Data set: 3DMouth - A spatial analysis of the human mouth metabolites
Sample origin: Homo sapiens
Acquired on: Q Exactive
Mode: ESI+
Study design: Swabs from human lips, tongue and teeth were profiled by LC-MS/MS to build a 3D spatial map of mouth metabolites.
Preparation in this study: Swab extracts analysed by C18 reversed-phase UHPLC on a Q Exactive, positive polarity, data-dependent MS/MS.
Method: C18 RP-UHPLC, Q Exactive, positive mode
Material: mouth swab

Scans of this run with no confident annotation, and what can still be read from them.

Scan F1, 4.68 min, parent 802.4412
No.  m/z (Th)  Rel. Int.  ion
1  83.0506  58
2  87.0454  47  C4H7O2+
3  89.0602  274  C4H9O2+
4  111.0456  129
5  129.0563  46
6  133.0859  151
7  137.0596  76  C8H9O2+
8  155.0701  1000
9  156.0737  109
10  173.0808  380  C8H13O4+
11  177.1146  44
12  199.0990  63
13  217.1070  277  C10H17O5+
14  261.1328  157  C12H21O6+
15  305.1645  47
16  389.1880  94
17  390.1909  43
18  433.2148  82  C31H29O2+
19  477.2325  112  C22H37O11+
20  521.2691  51
21  785.4299  41
22  802.4429  58  C36H68NO18+ (precursor)
What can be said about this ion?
Tentative composition C36H68NO18+. Estimated probability 0.81.

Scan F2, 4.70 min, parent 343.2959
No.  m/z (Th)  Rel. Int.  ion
1  219.1741  48
2  240.2319  1000  C15H30NO+
3  241.2351  193
Identity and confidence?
Ion formula C19H39N2O3+; adduct and structure open. This scan alone may not settle the call. Estimated probability 0.97.

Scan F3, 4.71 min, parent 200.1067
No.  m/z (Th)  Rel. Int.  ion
1  100.0771  11  C5H10NO+
2  106.0654  57  C7H8N+
3  107.0736  18  C7H9N+•
4  108.0447  66  C6H6NO+
5  109.0526  160  C6H7NO+•
6  110.0571  10
7  114.0565  8
8  128.9507  22
9  135.9470  7
10  146.9615  19
11  153.9577  7
12  155.0722  7
13  161.0840  7
14  198.0944  8
15  200.1069  1000  C13H14NO+ (precursor)
Identity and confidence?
C13H14NO+; most likely C13H13NO as [M+H]+. No structure assigned. Estimated probability 0.99.
Chance of each structure for C13H13NO [M+H]+: p-(p-Toluidino)phenol, Cc1ccc(Nc2ccc(O)cc2)cc1: 0.16; 4-(2-methylanilino)phenol, Cc1ccccc1Nc1ccc(O)cc1: 0.03; not listed: 0.81

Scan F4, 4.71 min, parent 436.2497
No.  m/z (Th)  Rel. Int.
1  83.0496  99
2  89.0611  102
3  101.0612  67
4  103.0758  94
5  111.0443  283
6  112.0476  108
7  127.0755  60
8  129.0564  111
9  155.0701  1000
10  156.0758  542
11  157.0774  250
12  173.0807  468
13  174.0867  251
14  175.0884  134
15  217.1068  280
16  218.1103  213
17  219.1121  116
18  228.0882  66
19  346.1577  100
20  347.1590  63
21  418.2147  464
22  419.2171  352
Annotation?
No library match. No confident formula. Fragments with one fitting formula: 174.0867 C6H12N3O3+, 89.0611 C4H9O2+.

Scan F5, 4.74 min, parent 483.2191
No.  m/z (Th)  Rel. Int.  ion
1  83.0497  20  C5H7O+
2  89.0603  33  C4H9O2+
3  101.0612  19
4  103.0757  85  C5H11O2+
5  111.0444  60  C6H7O2+
6  129.0546  18  C6H9O3+
7  133.0876  13
8  147.1016  19  C7H15O3+
9  149.0710  22
10  155.0702  172
11  156.0759  16
12  163.0276  24
13  173.0807  82  C8H13O4+
14  217.1071  53  C10H17O5+
15  219.0764  24
16  251.0801  43
17  261.1344  19  C12H21O6+
18  273.0643  53
19  291.0789  14
20  358.1601  17
21  361.1158  20  C15H21O10+
22  483.2196  1000  C22H36NaO10+ (precursor)
What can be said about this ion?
C22H36NaO10+; most likely C22H36O10 as [M+Na]+. No structure assigned. Another ion of the same compound would help confirm this. Estimated probability 0.84.

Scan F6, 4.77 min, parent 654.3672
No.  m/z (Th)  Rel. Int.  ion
1  89.0602  431  C4H9O2+
2  101.0601  95  C5H9O2+
3  103.0769  163
4  111.0443  339  C6H7O2+
5  129.0546  192  C6H9O3+
6  133.0860  211
7  155.0702  1000
8  156.0759  86
9  173.0808  991  C8H13O4+
10  174.0869  95
11  201.1119  105  C10H17O4+
12  217.1069  310  C10H17O5+
13  227.1279  166  C12H19O4+
14  261.1328  207  C12H21O6+
15  345.1547  77  C16H25O8+
16  373.1859  129  C18H29O8+
17  417.2123  142  C20H33O9+
18  461.2379  152  C22H37O10+
19  505.2645  117  C24H41O11+
20  637.3419  213  C30H53O14+
21  638.3484  97
22  654.3743  79  C30H56NO14+ (precursor)
What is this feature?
Tentative composition C30H56NO14+. Estimated probability 0.67.

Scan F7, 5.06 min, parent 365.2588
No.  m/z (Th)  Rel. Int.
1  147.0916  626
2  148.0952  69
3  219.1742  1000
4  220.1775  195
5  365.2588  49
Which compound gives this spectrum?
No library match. Tentative formulas, best first: C24H33N2O+, score 0.80. The first would be C24H32N2O as [M+H]+. If C24H33N2O+: peaks explained: 219.1742 C15H23O+, 147.0916 C9H11N2+.

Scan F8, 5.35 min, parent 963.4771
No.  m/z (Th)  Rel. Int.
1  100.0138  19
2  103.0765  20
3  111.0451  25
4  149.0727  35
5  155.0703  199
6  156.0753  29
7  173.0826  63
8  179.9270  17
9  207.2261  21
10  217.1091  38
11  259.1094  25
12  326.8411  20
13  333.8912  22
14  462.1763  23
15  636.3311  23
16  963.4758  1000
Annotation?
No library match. No confident formula. Fragments with one fitting formula: 111.0451 C6H7O2+, 103.0765 C5H11O2+.

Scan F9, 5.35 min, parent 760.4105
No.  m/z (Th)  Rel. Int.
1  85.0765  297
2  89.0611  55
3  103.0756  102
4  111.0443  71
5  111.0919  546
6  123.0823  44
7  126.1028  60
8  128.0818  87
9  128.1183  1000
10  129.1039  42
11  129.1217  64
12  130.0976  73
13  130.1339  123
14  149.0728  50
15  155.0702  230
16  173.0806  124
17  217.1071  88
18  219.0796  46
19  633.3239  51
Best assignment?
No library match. No confident formula. Fragments with one fitting formula: 130.1339 C6H16N3+, 111.0919 C6H11N2+, 89.0611 C4H9O2+, 85.0765 C4H9N2+.

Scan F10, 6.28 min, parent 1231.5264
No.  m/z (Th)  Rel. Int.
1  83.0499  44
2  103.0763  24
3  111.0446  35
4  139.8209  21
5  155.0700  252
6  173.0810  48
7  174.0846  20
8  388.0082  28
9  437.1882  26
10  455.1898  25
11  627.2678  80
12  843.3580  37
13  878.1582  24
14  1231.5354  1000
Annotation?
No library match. No confident formula. Fragments with one fitting formula: 103.0763 C5H11O2+, 83.0499 C5H7O+.

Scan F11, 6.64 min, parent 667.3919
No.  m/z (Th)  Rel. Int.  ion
1  87.0445  229  C4H7O2+
2  89.0602  920  C4H9O2+
3  93.0703  188  C7H9+
4  95.0163  86
5  103.0757  982  C5H11O2+
6  111.0443  111  C6H7O2+
7  121.0649  1000  C8H9O+
8  122.0681  89
9  133.0859  517
10  147.0471  86
11  147.0804  99  C10H11O+
12  147.1013  202  C7H15O3+
13  155.0701  612
14  165.0910  329  C10H13O2+
15  173.0810  158  C8H13O4+
16  177.1120  117  C8H17O4+
17  217.1067  177  C10H17O5+
18  283.0301  109  C8H11O11+
19  285.0086  169  C7H9O12+
20  359.0284  153
21  649.3058  81
22  650.3085  96
Which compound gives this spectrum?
[M+H]+ of C32H58O14; a weak lead is OCCOCCOCCOCCOCCOCCOCCOCCOCCOCCOCCOCCOCCOc1ccccc1 or something close to it. Estimated probability 0.51.
Chance of each structure for C32H58O14 [M+H]+: OCCOCCOCCOCCOCCOCCOCCOCCOCCOCCOCCOCCOCCOc1ccccc1: 0.29; COCCOCCOCCOCCOCCOCCOCCOCCOCCOCCOCCOCCOc1ccc(CO)cc1: 0.03; not listed: 0.68

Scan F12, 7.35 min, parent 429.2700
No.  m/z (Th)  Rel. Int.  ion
1  87.0445  59  C4H7O2+
2  89.0602  899  C4H9O2+
3  90.0645  44
4  103.0757  1000  C5H11O2+
5  104.0802  66
6  133.0859  502
7  147.1015  266  C7H15O3+
8  149.0712  84
9  177.1120  111  C8H17O4+
10  297.0460  79
11  385.3207  46
12  411.3006  44
What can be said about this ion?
[M+H]+ of C19H40O10, probably nonaethylene glycol monomethyl ether, COCCOCCOCCOCCOCCOCCOCCOCCOCCO. Estimated probability 0.75.
Chance of each structure for C19H40O10 [M+H]+: nonaethylene glycol monomethyl ether, COCCOCCOCCOCCOCCOCCOCCOCCOCCO: 0.75; not listed: 0.25

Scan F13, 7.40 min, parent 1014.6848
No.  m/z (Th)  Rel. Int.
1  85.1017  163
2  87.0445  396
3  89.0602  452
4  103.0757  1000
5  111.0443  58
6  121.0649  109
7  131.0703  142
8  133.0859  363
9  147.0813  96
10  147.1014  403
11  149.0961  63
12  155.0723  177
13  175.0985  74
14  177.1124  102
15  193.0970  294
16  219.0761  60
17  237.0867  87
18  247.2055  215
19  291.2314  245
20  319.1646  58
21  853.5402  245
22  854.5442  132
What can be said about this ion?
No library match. No confident formula. Fragments with one fitting formula: 89.0602 C4H9O2+, 87.0445 C4H7O2+, 85.1017 C6H13+. Often a marker: 89.0602 (polyethylene glycol unit); isomers are possible.

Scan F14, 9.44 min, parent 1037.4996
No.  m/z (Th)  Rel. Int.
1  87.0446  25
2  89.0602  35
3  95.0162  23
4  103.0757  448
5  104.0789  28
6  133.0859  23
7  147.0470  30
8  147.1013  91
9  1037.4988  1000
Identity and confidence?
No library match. No confident formula. Fragments with one fitting formula: 89.0602 C4H9O2+, 87.0446 C4H7O2+.

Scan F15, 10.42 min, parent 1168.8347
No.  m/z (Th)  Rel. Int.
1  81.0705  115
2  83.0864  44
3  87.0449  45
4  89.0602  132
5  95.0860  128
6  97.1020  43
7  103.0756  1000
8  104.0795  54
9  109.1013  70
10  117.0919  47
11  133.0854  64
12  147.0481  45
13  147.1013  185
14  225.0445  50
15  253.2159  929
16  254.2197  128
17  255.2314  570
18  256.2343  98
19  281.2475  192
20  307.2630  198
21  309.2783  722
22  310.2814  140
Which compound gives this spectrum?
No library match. No confident formula. Fragments with one fitting formula: 109.1013 C8H13+, 95.0860 C7H11+, 89.0602 C4H9O2+, 81.0705 C6H9+.

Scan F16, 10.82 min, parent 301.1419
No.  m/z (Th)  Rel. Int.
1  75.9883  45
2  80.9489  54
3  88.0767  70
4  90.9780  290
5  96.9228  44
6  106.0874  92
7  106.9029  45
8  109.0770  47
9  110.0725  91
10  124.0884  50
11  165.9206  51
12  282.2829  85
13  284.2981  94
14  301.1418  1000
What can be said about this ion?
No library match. No confident formula. Fragments with one fitting formula: 109.0770 C6H9N2+, 106.0874 C4H12NO2+, 88.0767 C4H10NO+.

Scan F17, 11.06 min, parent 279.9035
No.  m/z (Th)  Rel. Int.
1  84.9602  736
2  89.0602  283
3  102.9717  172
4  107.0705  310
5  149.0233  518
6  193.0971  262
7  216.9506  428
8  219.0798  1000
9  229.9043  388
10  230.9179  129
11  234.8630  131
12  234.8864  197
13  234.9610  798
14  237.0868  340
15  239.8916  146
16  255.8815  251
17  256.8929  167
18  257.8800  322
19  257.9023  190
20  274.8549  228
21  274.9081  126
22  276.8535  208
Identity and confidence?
Reads as inorganic or metal-containing ion. Estimated probability 0.80.

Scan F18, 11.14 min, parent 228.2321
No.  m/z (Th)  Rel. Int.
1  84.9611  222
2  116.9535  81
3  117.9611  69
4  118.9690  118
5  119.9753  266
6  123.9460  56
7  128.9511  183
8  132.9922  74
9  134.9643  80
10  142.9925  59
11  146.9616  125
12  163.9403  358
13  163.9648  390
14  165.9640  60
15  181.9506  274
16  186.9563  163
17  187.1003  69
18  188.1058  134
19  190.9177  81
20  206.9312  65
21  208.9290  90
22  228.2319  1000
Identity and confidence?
Reads as inorganic or metal-containing ion. Estimated probability 0.80.
